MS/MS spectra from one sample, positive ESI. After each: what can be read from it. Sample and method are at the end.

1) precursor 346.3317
346.332 100 C20H44NO3+ (precursor)
328.320 5
284.332 2
284.295 65 C18H38NO+
102.092 12 C5H12NO+
88.076 18 C4H10NO+
85.101 2
74.097 5 C4H12N+
70.066 9 C4H8N+
57.071 4 C4H9+
Which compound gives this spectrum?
[M+H]+ of C20H43NO3; a weak lead is 2-[2-(2-hydroxyethoxy)ethyl-tetradecylamino]ethanol, CCCCCCCCCCCCCCN(CCO)CCOCCO or something close to it. It comes off at 488 s.
Ranked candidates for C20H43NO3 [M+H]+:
  2-[2-(2-hydroxyethoxy)ethyl-tetradecylamino]ethanol, CCCCCCCCCCCCCCN(CCO)CCOCCO 53%
  none of these 47%

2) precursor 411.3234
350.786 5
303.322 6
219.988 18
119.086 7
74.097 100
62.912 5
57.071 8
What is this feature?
Fragments with one fitting formula: 119.086 C9H11+, 74.097 C4H12N+. No confident formula. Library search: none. It comes off at 488 s.

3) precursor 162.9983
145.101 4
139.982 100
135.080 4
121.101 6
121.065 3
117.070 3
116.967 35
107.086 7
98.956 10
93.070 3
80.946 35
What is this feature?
Reads as inorganic or metal-containing ion. A better scan would help confirm this. It comes off at 488 s.

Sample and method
Source given for the study: environmental samples
MS platform: Q Exactive HF
Preparation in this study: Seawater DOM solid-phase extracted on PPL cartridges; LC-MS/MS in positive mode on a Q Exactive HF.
This injection: method: LC-MS/MS positive mode, Q Exactive HF; material: seawater dissolved organic matter; setting: incubation experiment E1; extract: PPL solid-phase extraction
Data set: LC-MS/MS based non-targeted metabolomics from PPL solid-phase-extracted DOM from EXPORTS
Keywords: DOM, LC-MS/MS
